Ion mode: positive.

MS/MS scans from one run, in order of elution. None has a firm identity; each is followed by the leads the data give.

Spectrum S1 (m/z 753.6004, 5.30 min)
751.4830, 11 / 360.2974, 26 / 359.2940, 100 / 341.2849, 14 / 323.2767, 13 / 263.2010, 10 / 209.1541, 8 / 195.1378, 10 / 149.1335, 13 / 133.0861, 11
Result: The ion is C48H81O6+.

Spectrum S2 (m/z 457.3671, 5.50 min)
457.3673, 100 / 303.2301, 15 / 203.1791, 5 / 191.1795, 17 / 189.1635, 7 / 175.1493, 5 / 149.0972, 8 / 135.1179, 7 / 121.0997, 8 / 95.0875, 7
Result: Fragments with one fitting formula: 149.0972 C10H13O+, 135.1179 C10H15+.

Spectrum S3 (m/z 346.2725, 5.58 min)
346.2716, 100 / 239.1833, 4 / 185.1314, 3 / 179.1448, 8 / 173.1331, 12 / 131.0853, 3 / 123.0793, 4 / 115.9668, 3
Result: Probably NAE 18:2, C20H37NO2, as [M+Na]+. Another ion of the same compound would help confirm this.
Peak assignments: 346.2716 C20H37NNaO2+ (precursor); 179.1448 C12H19O+; 173.1331 C13H17+; 131.0853 C10H11+; 123.0793 C6H12NaO+

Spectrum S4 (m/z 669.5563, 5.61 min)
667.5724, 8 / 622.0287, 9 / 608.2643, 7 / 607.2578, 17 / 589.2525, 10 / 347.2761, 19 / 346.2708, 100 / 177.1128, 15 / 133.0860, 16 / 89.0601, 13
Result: Tentative composition C40H74N2NaO4+. This scan alone may not settle the call.

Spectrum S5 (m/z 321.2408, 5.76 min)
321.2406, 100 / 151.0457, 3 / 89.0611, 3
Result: The ion is C18H34NaO3+. This scan alone may not settle the call.

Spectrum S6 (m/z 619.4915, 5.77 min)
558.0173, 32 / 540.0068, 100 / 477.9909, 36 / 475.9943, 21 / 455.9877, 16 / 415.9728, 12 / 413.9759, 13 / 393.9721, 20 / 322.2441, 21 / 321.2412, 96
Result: The ion is C36H68NaO6+. Some main peaks are unassigned, so the spectrum may be mixed.

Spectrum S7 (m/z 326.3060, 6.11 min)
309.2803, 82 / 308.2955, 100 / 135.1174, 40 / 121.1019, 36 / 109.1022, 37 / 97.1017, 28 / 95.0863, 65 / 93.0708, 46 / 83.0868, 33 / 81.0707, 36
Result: A weak lead: NAE 18:1, C20H39NO2, [M+H]+.
Peak assignments: 309.2803 C20H37O2+; 308.2955 C20H38NO+; 135.1174 C10H15+; 121.1019 C9H13+; 109.1022 C8H13+; 97.1017 C7H13+; 95.0863 C7H11+; 93.0708 C7H9+; 83.0868 C6H11+; 81.0707 C6H9+

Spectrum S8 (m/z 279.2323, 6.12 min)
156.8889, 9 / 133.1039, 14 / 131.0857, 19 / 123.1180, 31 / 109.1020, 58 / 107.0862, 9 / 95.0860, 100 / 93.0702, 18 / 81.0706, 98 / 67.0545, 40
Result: Probably FA 18:3, C18H30O2, as [M+H]+.
Peak assignments: 131.0857 C10H11+; 123.1180 C9H15+; 109.1020 C8H13+; 107.0862 C8H11+; 95.0860 C7H11+; 93.0702 C7H9+; 81.0706 C6H9+; 67.0545 C5H7+

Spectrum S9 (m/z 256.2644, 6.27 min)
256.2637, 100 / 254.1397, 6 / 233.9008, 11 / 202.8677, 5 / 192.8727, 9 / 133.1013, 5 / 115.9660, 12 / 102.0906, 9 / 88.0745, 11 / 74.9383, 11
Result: The ion is C16H34NO+. This scan alone may not settle the call.

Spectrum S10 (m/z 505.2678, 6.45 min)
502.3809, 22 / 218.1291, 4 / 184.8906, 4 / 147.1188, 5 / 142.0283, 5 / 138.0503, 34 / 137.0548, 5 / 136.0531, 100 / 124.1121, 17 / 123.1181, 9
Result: Fragments with one fitting formula: 124.1121 C8H14N+, 123.1181 C9H15+.

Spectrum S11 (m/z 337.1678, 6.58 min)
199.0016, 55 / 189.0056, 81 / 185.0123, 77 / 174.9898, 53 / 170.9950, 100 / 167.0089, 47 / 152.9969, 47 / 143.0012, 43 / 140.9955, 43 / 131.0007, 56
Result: Reads as metal adduct ion. This scan alone may not settle the call.

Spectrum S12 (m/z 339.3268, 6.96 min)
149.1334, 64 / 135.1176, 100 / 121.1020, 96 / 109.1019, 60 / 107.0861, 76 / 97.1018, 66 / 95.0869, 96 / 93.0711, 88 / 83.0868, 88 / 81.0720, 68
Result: A weak lead: FA 18:1 ester of butanol, C22H42O2, [M+H]+.
Peak assignments: 149.1334 C11H17+; 135.1176 C10H15+; 121.1020 C9H13+; 109.1019 C8H13+; 107.0861 C8H11+; 97.1018 C7H13+; 95.0869 C7H11+; 93.0711 C7H9+; 83.0868 C6H11+

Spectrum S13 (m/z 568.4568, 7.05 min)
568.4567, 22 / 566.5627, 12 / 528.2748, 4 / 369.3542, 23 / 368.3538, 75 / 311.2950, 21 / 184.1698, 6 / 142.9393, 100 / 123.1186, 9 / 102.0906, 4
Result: Tentative composition C33H62NO6+. This scan alone may not settle the call.

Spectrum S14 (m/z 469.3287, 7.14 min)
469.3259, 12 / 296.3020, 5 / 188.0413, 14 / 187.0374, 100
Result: Tentative composition C28H46NaO4+.
Peak assignments: 469.3259 C28H46NaO4+ (precursor); 187.0374 C9H8NaO3+

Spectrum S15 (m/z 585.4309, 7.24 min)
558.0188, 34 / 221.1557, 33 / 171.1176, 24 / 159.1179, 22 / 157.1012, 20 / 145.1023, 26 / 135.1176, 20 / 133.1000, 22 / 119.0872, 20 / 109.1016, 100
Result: C40H57O3+; most likely C40H56O3 as [M+H]+. No structure assigned.
Peak assignments: 221.1557 C14H21O2+; 171.1176 C13H15+; 159.1179 C12H15+; 157.1012 C12H13+; 145.1023 C11H13+; 135.1176 C10H15+; 109.1016 C8H13+
Possible structures for C40H56O3 [M+H]+ (probability): Antheraxanthin, CC(C=CC=C(C)C=CC1=C(C)CC(O)CC1(C)C)=CC=CC=C(C)C=CC=C(C)C=CC12OC1(C)CC(O)CC2(C)C, p=0.24; capsanthin, CC(C=CC=C(C)C=CC(=O)C1(C)CC(O)CC1(C)C)=CC=CC=C(C)C=CC=C(C)C=CC1=C(C)CC(O)CC1(C)C, p=0.21; CC(=O)CCCC(C)(C)C(=O)C=CC(C)=CC=CC(C)=CC=CC=C(C)C=CC=C(C)C=CC12OC1(C)CCCC2(C)C, p=0.04; none of these, p=0.51

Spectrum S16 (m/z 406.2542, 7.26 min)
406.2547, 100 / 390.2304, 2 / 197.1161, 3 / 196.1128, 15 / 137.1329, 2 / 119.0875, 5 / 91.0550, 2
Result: Likely diAMS, CC(C)(c1ccccc1)c1ccc(Nc2ccc(C(C)(C)c3ccccc3)cc2)cc1 (C30H31N, [M+H]+).
Peak assignments: 406.2547 C30H32N+ (precursor); 196.1128 C14H14N+; 137.1329 C10H17+; 91.0550 C7H7+
Possible structures for C30H31N [M+H]+ (probability): diAMS, CC(C)(c1ccccc1)c1ccc(Nc2ccc(C(C)(C)c3ccccc3)cc2)cc1, p=0.84; none of these, p=0.16

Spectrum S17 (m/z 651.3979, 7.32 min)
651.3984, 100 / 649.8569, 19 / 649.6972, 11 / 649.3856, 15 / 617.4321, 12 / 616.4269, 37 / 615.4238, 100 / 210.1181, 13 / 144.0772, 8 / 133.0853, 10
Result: Precursor loses HCl to 615.4238. Fragments with one fitting formula: 144.0772 C5H10N3O2+.

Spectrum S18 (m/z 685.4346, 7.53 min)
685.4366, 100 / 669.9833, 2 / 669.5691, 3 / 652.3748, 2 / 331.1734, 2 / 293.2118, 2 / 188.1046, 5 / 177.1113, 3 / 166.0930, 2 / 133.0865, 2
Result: The ion is C42H63NaO4P+. Another ion of the same compound would help confirm this.

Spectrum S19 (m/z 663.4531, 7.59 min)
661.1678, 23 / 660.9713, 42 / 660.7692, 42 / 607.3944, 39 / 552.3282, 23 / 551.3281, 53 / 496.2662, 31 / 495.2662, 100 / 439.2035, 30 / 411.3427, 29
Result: Tentatively Tris(2,4-di-tert-butylphenyl)phosphate, CC(C)(C)c1ccc(OP(=O)(Oc2ccc(C(C)(C)C)cc2C(C)(C)C)Oc2ccc(C(C)(C)C)cc2C(C)(C)C)c(C(C)(C)C)c1 (C42H63O4P, [M+H]+).

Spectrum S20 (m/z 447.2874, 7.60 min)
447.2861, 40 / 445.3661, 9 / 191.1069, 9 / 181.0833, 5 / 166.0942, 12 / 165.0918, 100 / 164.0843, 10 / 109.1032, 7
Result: Tentative composition C28H40NaO3+.
Peak assignments: 447.2861 C28H40NaO3+ (precursor); 191.1069 C12H15O2+; 165.0918 C10H13O2+

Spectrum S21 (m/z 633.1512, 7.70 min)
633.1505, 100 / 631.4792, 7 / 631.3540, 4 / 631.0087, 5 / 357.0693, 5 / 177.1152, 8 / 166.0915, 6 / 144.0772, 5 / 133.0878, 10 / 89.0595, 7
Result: Reads as siloxane background ion. This scan alone may not settle the call.

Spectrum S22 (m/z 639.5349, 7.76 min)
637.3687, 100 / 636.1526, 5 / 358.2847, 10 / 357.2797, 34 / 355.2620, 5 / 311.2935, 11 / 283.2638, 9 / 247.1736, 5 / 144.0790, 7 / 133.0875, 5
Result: Tentative composition C42H71O4+. Some main peaks are unassigned, so the spectrum may be mixed.

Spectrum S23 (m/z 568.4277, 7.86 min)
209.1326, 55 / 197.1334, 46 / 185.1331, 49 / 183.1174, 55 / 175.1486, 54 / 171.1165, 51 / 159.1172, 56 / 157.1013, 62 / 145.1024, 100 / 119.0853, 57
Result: Fragments with one fitting formula: 159.1172 C12H15+, 157.1013 C12H13+, 145.1024 C11H13+, 119.0853 C9H11+.

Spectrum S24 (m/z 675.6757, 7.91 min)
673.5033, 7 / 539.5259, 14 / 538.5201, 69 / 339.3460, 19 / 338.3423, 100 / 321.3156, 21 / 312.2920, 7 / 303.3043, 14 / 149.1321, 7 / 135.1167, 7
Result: Tentative composition C44H87N2O2+.
Peak assignments: 338.3423 C22H44NO+; 321.3156 C22H41O+; 312.2920 C19H38NO2+; 135.1167 C10H15+

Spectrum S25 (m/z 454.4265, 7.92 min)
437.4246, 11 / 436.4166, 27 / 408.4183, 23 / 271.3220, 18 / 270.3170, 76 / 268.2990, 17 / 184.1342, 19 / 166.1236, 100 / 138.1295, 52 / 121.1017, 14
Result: Tentatively 10-(octadecylamino)-10-oxodecanoic acid, CCCCCCCCCCCCCCCCCCNC(=O)CCCCCCCCC(=O)O or a related isomer (C28H55NO3, [M+H]+). Class: Fatty Acyls.
Peak assignments: 436.4166 C28H54NO2+; 270.3170 C18H40N+; 184.1342 C10H18NO2+; 166.1236 C10H16NO+; 121.1017 C9H13+
Possible structures for C28H55NO3 [M+H]+ (probability): 10-(octadecylamino)-10-oxodecanoic acid, CCCCCCCCCCCCCCCCCCNC(=O)CCCCCCCCC(=O)O, p=0.68; none of these, p=0.32

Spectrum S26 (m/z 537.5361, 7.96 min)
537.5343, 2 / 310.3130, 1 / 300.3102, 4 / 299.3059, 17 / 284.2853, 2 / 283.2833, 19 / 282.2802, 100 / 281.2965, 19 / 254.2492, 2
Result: Tentatively N-[2-(hexadecanoylamino)ethyl]hexadecanamide, CCCCCCCCCCCCCCCC(=O)NCCNC(=O)CCCCCCCCCCCCCCC or a related isomer (C34H68N2O2, [M+H]+). Class: Fatty Acyls.
Peak assignments: 537.5343 C34H69N2O2+ (precursor); 299.3059 C18H39N2O+; 282.2802 C18H36NO+; 281.2965 C18H37N2+
Possible structures for C34H68N2O2 [M+H]+ (probability): N-[2-(hexadecanoylamino)ethyl]hexadecanamide, CCCCCCCCCCCCCCCC(=O)NCCNC(=O)CCCCCCCCCCCCCCC, p=0.68; none of these, p=0.32

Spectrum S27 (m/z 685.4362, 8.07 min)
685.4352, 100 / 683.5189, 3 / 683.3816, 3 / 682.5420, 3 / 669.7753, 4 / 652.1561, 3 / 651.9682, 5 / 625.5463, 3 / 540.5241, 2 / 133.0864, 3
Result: The ion is C42H63NaO4P+. Another ion of the same compound would help confirm this.

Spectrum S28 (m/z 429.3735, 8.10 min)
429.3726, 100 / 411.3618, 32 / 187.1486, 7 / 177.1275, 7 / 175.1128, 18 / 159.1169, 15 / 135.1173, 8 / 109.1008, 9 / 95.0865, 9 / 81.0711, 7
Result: Tentatively CCC(CCC(C)C1CCC2C3C(=O)C=C4CC(O)CCC4(C)C3CCC12C)C(C)C or a related isomer (C29H48O2, [M+H]+). Class: Steroids and steroid derivatives.
Peak assignments: 429.3726 C29H49O2+ (precursor); 411.3618 C29H47O+; 187.1486 C14H19+; 177.1275 C12H17O+; 175.1128 C12H15O+; 159.1169 C12H15+; 135.1173 C10H15+; 109.1008 C8H13+; 95.0865 C7H11+; 81.0711 C6H9+
Possible structures for C29H48O2 [M+H]+ (probability): CCC(CCC(C)C1CCC2C3C(=O)C=C4CC(O)CCC4(C)C3CCC12C)C(C)C, p=0.24; 6alpha-hydroxystigmast-4-en-3-one, CCC(CCC(C)C1CCC2C3CC(O)C4=CC(=O)CCC4(C)C3CCC12C)C(C)C, p=0.10; CCC(CCC(C)C1CCC2C3C(C=O)=C4CC(O)CCC4(C)C3CCC12C)C(C)C, p=0.05; none of these, p=0.61

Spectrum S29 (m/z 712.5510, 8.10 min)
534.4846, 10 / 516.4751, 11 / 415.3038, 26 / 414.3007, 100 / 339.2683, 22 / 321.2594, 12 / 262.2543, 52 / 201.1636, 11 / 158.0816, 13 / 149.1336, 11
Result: C44H74NO6+; most likely C44H73NO6 as [M+H]+. No structure assigned. Class: Steroids and steroid derivatives.
Peak assignments: 534.4846 C38H62O+•; 414.3007 C26H40NO3+; 339.2683 C24H35O+; 321.2594 C24H33+; 262.2543 C18H32N+; 158.0816 C7H12NO3+; 149.1336 C11H17+
Possible structures for C44H73NO6 [M+H]+ (probability): CCCCCC=CCC=CCCCCCCCC(=O)OC1CCC2(C)C(CCC3C2CC(O)C2(C)C(C(C)CCC(=O)NCC(=O)O)CCC32)C1, p=0.24; CCCCCC=CCC=CCCCCCCCC(=O)OC1CCC2(C)C(C1)CC(O)C1C2CCC2(C)C(C(C)CCC(=O)NCC(=O)O)CCC12 (in silico), p=0.11; none of these, p=0.65

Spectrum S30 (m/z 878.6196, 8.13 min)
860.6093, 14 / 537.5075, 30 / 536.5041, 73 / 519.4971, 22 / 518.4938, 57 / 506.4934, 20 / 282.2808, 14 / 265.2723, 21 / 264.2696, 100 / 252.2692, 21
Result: A weak lead: Hex2Cer 34:1;O3, C46H87NO14, [M+H]+.
Peak assignments: 860.6093 C46H86NO13+; 536.5041 C34H66NO3+; 518.4938 C34H64NO2+; 506.4934 C33H64NO2+; 282.2808 C18H36NO+; 264.2696 C18H34N+; 252.2692 C17H34N+

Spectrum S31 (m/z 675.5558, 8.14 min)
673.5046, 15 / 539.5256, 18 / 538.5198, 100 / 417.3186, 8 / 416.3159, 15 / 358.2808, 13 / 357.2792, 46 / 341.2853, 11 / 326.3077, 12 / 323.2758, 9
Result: C42H75O6+; most likely C42H74O6 as [M+H]+. No structure assigned.

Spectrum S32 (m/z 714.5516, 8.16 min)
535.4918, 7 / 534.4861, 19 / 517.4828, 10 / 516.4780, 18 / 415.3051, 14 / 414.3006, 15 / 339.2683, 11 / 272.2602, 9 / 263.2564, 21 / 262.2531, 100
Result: A weak lead: HexCer 34:2;O3, C40H75NO9, [M+H]+.
Peak assignments: 517.4828 C31H65O5+; 516.4780 C34H62NO2+; 415.3051 C23H43O6+; 339.2683 C24H35O+; 272.2602 C16H34NO2+; 262.2531 C18H32N+

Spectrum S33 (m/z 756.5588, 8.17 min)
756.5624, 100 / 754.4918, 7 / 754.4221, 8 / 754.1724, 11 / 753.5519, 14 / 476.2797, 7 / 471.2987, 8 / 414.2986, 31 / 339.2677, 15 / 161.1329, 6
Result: The ion is C40H79NNaO10+. Another ion of the same compound would help confirm this.

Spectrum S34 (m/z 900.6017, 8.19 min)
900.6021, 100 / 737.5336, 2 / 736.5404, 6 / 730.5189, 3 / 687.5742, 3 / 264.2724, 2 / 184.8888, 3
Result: A weak lead: Hex2Cer 34:1;O3, C46H87NO14, [M+Na]+. Another ion of the same compound would help confirm this.
Peak assignments: 900.6021 C46H87NNaO14+ (precursor); 736.5404 C40H75NNaO9+
